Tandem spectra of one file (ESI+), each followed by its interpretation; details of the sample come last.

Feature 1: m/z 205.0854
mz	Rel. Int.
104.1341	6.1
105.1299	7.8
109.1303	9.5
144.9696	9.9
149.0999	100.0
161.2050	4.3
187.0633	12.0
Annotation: Ion formula probably C12H13O3+. This scan alone may not settle the call. Much of the strong signal is not assigned to this ion. tR 12.4 min.

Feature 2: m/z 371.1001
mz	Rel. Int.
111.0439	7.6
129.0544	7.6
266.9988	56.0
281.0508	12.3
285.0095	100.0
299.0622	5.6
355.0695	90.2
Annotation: Small ions: 129.0544 C6H9O3+, 111.0439 C6H7O2+. tR 11.9 min.

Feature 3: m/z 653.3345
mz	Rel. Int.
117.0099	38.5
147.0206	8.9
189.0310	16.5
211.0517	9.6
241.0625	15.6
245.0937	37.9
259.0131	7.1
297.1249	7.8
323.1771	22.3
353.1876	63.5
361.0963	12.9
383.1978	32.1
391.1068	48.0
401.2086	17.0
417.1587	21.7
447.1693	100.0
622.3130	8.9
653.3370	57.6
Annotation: Ion formula probably C34H55O8P2+. tR 12.2 min.
Peak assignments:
- m/z 147.0206 C5H8O3P+
- m/z 189.0310 C7H10O4P+
- m/z 211.0517 C10H12O3P+
- m/z 241.0625 C11H14O4P+
- m/z 245.0937 C11H18O4P+
- m/z 259.0131 C6H13O7P2+
- m/z 297.1249 C15H22O4P+
- m/z 323.1771 C18H28O3P+
- m/z 353.1876 C19H30O4P+
- m/z 361.0963 C15H23O6P2+
- m/z 383.1978 C20H32O5P+
- m/z 391.1068 C16H25O7P2+
- m/z 417.1587 C19H31O6P2+
- m/z 447.1693 C20H33O7P2+
- m/z 653.3370 C34H55O8P2+ precursor

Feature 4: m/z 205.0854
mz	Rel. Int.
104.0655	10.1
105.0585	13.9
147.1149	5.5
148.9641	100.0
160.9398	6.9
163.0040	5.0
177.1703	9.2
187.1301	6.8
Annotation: Ion formula probably C12H13O3+. This scan alone may not settle the call. Much of the strong signal is not assigned to this ion. tR 12.8 min.

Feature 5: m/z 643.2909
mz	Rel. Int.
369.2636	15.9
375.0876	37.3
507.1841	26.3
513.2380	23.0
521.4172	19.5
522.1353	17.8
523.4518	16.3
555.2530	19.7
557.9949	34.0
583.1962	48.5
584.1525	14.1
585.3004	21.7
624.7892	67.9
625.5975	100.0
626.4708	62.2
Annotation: The ion is C33H50NaO7P2+. This ion alone may not settle the call. tR 12.7 min.

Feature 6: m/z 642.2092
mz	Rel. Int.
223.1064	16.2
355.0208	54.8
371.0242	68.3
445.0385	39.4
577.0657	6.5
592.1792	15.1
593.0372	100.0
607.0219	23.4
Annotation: Likely siloxane background ion. This scan alone may not settle the call. tR 12.9 min.

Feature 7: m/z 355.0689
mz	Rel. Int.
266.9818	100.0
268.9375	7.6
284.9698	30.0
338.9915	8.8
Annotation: Likely siloxane background ion. This scan alone may not settle the call. tR 13.0 min.

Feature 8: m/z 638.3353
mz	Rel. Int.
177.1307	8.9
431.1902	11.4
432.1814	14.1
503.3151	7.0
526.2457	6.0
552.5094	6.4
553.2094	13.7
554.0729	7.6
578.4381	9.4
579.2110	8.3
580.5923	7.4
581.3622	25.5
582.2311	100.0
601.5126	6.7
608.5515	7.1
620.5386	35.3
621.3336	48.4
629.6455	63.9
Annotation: Ion formula probably C33H54NO7P2+. This ion alone may not settle the call. Much of the strong signal is not assigned to this ion. tR 12.9 min.

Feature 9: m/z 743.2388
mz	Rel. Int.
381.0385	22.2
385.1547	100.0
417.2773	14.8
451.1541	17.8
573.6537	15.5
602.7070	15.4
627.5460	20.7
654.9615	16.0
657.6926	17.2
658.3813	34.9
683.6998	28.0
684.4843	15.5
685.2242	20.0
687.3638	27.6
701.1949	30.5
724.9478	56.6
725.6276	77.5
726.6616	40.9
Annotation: Ion formula probably C33H43O19+. This scan alone may not settle the call. Much of the strong signal is not assigned to this ion. tR 11.8 min.

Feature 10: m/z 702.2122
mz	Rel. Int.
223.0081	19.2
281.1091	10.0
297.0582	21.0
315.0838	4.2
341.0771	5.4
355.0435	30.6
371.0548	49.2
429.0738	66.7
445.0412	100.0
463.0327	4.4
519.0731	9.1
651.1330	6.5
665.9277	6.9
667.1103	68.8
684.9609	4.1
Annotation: Likely siloxane background ion. This scan alone may not settle the call. tR 11.8 min.

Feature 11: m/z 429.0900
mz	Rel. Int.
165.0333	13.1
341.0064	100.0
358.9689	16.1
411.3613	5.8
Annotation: Likely siloxane background ion. This scan alone may not settle the call. tR 12.7 min.

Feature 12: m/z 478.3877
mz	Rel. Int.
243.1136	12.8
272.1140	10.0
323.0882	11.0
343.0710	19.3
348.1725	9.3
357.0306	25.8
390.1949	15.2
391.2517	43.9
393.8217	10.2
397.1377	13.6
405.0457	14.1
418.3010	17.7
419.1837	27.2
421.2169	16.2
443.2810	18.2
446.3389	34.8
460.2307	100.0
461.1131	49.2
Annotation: Ion formula probably C29H52NO4+. Much of the strong signal is not assigned to this ion. tR 11.4 min.

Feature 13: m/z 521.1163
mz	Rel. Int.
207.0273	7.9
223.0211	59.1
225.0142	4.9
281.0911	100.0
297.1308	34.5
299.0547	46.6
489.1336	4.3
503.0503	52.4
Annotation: Likely siloxane background ion. This scan alone may not settle the call. tR 12.2 min.

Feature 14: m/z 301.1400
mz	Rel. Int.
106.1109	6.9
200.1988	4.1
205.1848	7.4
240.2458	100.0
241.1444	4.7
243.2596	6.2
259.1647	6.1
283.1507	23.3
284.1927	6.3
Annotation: The ion is C16H22NaO4+. This ion alone may not settle the call. tR 12.4 min.

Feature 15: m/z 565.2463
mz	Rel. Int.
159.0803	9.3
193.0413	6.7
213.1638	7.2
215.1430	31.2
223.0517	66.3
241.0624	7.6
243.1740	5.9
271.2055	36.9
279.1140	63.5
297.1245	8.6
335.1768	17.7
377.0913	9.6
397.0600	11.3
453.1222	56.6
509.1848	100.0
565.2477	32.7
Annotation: Ion formula probably C29H43O7P2+. tR 12.0 min.
Peak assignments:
- m/z 159.0803 C11H11O+
- m/z 213.1638 C16H21+
- m/z 215.1430 C15H19O+
- m/z 223.0517 C11H12O3P+
- m/z 241.0624 C11H14O4P+
- m/z 243.1740 C17H23O+
- m/z 271.2055 C19H27O+
- m/z 279.1140 C15H20O3P+
- m/z 297.1245 C15H22O4P+
- m/z 335.1768 C19H28O3P+
- m/z 377.0913 C15H23O7P2+ loss of C14H20
- m/z 397.0600 C17H19O7P2+ loss of C12H24
- m/z 453.1222 C21H27O7P2+ loss of C8H16
- m/z 509.1848 C25H35O7P2+ loss of C4H8
- m/z 565.2477 C29H43O7P2+ precursor

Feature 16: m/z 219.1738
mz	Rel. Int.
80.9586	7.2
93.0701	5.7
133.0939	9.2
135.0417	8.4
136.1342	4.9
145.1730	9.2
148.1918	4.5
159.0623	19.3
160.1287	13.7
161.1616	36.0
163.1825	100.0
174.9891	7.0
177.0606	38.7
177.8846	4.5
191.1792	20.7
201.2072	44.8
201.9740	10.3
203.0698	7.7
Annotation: Neutral losses: CO to 191.1792. Small ions: 93.0701 C7H9+. tR 12.5 min.

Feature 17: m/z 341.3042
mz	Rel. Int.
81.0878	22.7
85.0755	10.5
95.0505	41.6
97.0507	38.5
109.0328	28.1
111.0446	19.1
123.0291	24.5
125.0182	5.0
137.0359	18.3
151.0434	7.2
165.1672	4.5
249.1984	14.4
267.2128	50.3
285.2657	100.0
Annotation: Ion formula probably C21H41O3+. This scan alone may not settle the call. Much of the strong signal is not assigned to this ion. tR 11.7 min.

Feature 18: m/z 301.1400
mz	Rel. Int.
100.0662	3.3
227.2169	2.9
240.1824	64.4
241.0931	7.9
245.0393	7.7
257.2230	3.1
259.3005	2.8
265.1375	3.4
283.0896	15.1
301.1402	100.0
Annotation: The ion is C16H22NaO4+. This scan alone may not settle the call. tR 11.8 min.

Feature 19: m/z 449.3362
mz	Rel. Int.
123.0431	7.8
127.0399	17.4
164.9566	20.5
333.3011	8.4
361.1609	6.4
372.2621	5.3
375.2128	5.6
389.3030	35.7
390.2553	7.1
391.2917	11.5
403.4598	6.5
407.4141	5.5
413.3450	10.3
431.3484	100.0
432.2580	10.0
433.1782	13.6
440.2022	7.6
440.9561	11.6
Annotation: Ion formula probably C26H45N2O4+. This scan alone may not settle the call. Much of the strong signal is not assigned to this ion. tR 11.3 min.

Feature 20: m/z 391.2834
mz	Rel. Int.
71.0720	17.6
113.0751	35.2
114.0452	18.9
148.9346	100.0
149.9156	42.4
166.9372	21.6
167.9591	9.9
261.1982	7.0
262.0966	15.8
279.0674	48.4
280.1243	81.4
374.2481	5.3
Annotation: Ion formula probably C24H39O4+. This scan alone may not settle the call. Much of the strong signal is not assigned to this ion. tR 11.3 min.

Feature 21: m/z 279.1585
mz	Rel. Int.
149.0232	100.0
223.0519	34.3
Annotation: Tentatively Dibutyl phthalate, CCCCOC(=O)c1ccccc1C(=O)OCCCC or a related isomer (C16H22O4, [M+H]+). Class: Benzene and substituted derivatives. tR 12.3 min.
Ranked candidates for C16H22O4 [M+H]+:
- 52% Dibutyl phthalate, CCCCOC(=O)c1ccccc1C(=O)OCCCC
- 9% Diisobutyl phthalate, CC(C)COC(=O)c1ccccc1C(=O)OCC(C)C
- 4% Octyl hydrogen phthalate, CCCCCCCCOC(=O)c1ccccc1C(=O)O
- 35% not listed
Peak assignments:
- m/z 149.0232 C8H5O3+ loss of C8H18O

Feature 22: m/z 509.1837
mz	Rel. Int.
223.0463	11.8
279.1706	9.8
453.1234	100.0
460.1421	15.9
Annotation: Ranked ion formulas (unconfirmed): C26H29N4O5S+ (score 0.13, explains 74%). Neutral losses: C4H8 to 453.1234. tR 12.2 min.

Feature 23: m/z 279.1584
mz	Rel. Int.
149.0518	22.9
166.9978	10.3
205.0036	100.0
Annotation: Ion formula probably C16H23O4+. Much of the strong signal is not assigned to this ion. tR 11.5 min.

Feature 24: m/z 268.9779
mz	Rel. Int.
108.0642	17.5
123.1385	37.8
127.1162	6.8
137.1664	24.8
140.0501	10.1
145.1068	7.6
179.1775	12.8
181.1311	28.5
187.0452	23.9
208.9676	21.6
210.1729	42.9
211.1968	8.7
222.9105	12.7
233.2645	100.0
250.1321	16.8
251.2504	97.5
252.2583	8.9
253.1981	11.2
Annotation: Likely inorganic or metal-containing ion. This scan alone may not settle the call. tR 13.0 min.

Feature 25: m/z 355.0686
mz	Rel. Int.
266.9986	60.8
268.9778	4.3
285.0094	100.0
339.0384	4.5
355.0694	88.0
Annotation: Likely siloxane background ion. tR 11.9 min.

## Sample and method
Organism: Homo sapiens
Acquired on: LTQ Velos ETD
Method: LC-MS/MS lipidomics, positive mode
Clinical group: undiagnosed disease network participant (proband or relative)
Material: blood plasma
Data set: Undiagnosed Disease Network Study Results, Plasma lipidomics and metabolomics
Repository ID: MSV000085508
